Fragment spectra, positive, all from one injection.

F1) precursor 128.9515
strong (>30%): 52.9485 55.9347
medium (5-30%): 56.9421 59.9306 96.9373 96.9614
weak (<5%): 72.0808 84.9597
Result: Likely inorganic or metal-containing ion. Estimated probability 0.80.

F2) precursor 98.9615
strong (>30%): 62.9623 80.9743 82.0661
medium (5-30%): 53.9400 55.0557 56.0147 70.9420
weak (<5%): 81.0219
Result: Likely inorganic or metal-containing ion. Estimated probability 0.80.

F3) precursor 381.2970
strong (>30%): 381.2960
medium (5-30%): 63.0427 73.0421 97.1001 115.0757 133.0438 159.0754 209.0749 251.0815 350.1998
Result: By mass alone: 159.0754 C6H11N2O3+, 115.0757 C6H11O2+, 97.1001 C7H13+.

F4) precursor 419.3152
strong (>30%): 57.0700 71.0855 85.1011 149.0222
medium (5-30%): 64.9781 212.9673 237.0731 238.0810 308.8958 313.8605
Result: Tentative composition C26H43O4+. The call may need more than this one scan. Estimated probability 0.72.
Fragment ions: 57.0700: C4H9+ | 71.0855: C5H11+ | 85.1011: C6H13+ | 149.0222: C8H5O3+

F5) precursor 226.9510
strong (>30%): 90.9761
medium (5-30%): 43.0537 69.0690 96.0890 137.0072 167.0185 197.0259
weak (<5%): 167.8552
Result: Unassigned.

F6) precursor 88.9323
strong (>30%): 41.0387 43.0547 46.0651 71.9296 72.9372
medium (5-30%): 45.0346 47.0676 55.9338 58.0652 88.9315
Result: Likely iron adduct ion: FeHO2+. Estimated probability 0.97.

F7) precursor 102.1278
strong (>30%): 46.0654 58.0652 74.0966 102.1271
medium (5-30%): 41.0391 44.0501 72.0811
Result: [M+H]+ of C6H15N, probably Triethylamine, CCN(CC)CC. Class: Organonitrogen compounds. Estimated probability 0.80.
Ranked candidates for C6H15N [M+H]+: Triethylamine, CCN(CC)CC, p=0.80 | other, p=0.20
Fragment ions: 41.0391: C3H5+ | 44.0501: C2H6N+ | 46.0654: C2H8N+ | 58.0652: C3H8N+ | 72.0811: C4H10N+ | 74.0966: C4H12N+ | 102.1271: C6H16N+ (precursor)

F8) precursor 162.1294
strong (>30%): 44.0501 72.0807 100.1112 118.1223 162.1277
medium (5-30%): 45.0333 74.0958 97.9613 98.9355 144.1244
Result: By mass alone: 100.1112 C6H14N+, 74.0958 C4H12N+, 72.0807 C4H10N+, 44.0501 C2H6N+.

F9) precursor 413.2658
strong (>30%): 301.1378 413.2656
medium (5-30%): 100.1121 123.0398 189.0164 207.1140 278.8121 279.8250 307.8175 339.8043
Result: Tentative composition C24H38NaO4+.

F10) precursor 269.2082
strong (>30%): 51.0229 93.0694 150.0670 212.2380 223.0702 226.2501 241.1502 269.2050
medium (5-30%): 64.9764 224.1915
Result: By mass alone: 51.0229 C4H3+.

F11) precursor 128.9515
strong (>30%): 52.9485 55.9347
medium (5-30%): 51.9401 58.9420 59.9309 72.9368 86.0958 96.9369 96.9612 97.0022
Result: Likely inorganic or metal-containing ion. Estimated probability 0.80.

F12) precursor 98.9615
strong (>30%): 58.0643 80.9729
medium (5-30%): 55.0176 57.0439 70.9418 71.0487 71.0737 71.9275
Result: Unknown.

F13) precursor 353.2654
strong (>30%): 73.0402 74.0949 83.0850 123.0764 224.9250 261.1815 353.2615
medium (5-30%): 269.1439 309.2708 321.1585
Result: By mass alone: 83.0850 C6H11+, 73.0402 C2H5N2O+.

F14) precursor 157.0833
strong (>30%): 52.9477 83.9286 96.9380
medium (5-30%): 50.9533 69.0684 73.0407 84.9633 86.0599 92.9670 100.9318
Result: Likely inorganic or metal-containing ion. Estimated probability 0.80.

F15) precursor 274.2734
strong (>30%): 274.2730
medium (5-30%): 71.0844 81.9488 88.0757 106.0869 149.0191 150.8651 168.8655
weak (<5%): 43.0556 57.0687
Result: Composition C16H36NO2+; not identified further.

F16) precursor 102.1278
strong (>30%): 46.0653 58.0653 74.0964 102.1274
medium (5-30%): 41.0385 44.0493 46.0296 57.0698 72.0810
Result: [M+H]+ of C6H15N, probably Triethylamine, CCN(CC)CC. Class: Organonitrogen compounds. Estimated probability 0.80.
Ranked candidates for C6H15N [M+H]+: Triethylamine, CCN(CC)CC, p=0.80 | other, p=0.20
Fragment ions: 41.0385: C3H5+ | 44.0493: C2H6N+ | 46.0653: C2H8N+ | 57.0698: C4H9+ | 58.0653: C3H8N+ | 72.0810: C4H10N+ | 74.0964: C4H12N+ | 102.1274: C6H16N+ (precursor)

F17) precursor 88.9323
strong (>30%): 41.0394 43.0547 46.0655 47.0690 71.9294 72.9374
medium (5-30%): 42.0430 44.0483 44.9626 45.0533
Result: Likely iron adduct ion: FeHO2+. Estimated probability 0.97.

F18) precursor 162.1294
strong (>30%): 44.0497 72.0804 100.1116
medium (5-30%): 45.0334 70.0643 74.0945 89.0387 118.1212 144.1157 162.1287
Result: By mass alone: 100.1116 C6H14N+, 89.0387 C7H5+, 72.0804 C4H10N+, 44.0497 C2H6N+.

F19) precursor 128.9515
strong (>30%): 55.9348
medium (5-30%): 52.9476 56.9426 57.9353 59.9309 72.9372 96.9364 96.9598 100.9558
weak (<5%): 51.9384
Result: Likely inorganic or metal-containing ion. Estimated probability 0.80.

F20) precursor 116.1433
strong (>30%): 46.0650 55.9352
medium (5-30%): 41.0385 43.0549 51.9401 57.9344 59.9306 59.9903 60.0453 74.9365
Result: Likely formula C7H17N ([M+H]+, ion C7H18N+). Much of the strong signal is not assigned to this ion.

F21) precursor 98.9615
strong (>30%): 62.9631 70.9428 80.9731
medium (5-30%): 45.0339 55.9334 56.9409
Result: Likely inorganic or metal-containing ion. Estimated probability 0.80.

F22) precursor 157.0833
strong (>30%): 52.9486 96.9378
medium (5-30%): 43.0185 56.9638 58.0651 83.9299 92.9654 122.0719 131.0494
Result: Likely inorganic or metal-containing ion. Estimated probability 0.80.

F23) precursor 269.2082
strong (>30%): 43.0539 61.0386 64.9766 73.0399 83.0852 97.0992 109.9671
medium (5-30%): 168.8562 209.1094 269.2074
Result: By mass alone: 43.0539 C3H7+.

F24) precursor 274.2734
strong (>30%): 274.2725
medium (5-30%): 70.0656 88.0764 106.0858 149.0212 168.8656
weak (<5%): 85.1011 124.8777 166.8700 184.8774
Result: Composition C16H36NO2+; not identified further. Estimated probability 1.00.
Ranked candidates: Palmitic acid, CCCCCCCCCCCCCCCC(=O)O as [M+NH4]+, p=0.30 | Lauryldiethanolamine, CCCCCCCCCCCCN(CCO)CCO as [M+H]+, p=0.06 | other, p=0.64
Fragment ions: 70.0656: C4H8N+ | 85.1011: C6H13+ | 88.0764: C4H10NO+ | 106.0858: C4H12NO2+ | 274.2725: C16H36NO2+ (precursor)

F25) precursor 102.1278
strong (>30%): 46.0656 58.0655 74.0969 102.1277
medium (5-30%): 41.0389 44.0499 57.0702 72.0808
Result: [M+H]+ of C6H15N, probably Triethylamine, CCN(CC)CC. Class: Organonitrogen compounds. Estimated probability 0.80.
Ranked candidates for C6H15N [M+H]+: Triethylamine, CCN(CC)CC, p=0.80 | other, p=0.20
Fragment ions: 41.0389: C3H5+ | 44.0499: C2H6N+ | 46.0656: C2H8N+ | 57.0702: C4H9+ | 58.0655: C3H8N+ | 72.0808: C4H10N+ | 74.0969: C4H12N+ | 102.1277: C6H16N+ (precursor)

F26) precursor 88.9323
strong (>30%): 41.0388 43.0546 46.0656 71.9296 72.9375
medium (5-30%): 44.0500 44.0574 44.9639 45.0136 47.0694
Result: Likely iron adduct ion: FeHO2+. Estimated probability 0.97.

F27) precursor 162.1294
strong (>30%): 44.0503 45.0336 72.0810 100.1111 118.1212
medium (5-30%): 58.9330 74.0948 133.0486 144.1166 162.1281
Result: By mass alone: 100.1111 C6H14N+, 72.0810 C4H10N+, 44.0503 C2H6N+.

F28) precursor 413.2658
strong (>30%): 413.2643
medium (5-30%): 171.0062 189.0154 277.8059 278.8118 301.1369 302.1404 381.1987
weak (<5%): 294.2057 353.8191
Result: Composition C24H38NaO4+; not identified further.

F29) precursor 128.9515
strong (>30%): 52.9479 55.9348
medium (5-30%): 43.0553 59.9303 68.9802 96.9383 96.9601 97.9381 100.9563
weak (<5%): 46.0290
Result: Likely inorganic or metal-containing ion. Estimated probability 0.80.

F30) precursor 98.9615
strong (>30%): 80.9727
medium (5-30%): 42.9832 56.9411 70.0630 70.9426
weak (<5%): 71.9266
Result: Likely inorganic or metal-containing ion. Estimated probability 0.80.

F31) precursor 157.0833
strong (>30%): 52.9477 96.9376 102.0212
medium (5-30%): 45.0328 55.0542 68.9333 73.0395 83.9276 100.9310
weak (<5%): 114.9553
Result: By mass alone: 45.0328 C2H5O+.

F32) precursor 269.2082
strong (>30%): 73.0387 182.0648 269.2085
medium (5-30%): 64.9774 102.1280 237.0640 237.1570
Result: By mass alone: 102.1280 C6H16N+.

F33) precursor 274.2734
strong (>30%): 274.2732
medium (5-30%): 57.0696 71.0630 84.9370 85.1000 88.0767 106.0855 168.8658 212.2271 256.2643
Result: [M+H]+ of C16H35NO2; a weak lead is Lauryldiethanolamine, CCCCCCCCCCCCN(CCO)CCO or something close to it.

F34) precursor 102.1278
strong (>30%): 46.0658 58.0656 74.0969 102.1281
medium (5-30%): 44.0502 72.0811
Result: [M+H]+ of C6H15N, probably Triethylamine, CCN(CC)CC. Class: Organonitrogen compounds. Estimated probability 0.80.
Ranked candidates for C6H15N [M+H]+: Triethylamine, CCN(CC)CC, p=0.80 | other, p=0.20
Fragment ions: 44.0502: C2H6N+ | 46.0658: C2H8N+ | 58.0656: C3H8N+ | 72.0811: C4H10N+ | 74.0969: C4H12N+ | 102.1281: C6H16N+ (precursor)

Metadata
Organism or sample type: Homo sapiens
Mass spectrometer: 6545 Q-TOF LC/MS
Study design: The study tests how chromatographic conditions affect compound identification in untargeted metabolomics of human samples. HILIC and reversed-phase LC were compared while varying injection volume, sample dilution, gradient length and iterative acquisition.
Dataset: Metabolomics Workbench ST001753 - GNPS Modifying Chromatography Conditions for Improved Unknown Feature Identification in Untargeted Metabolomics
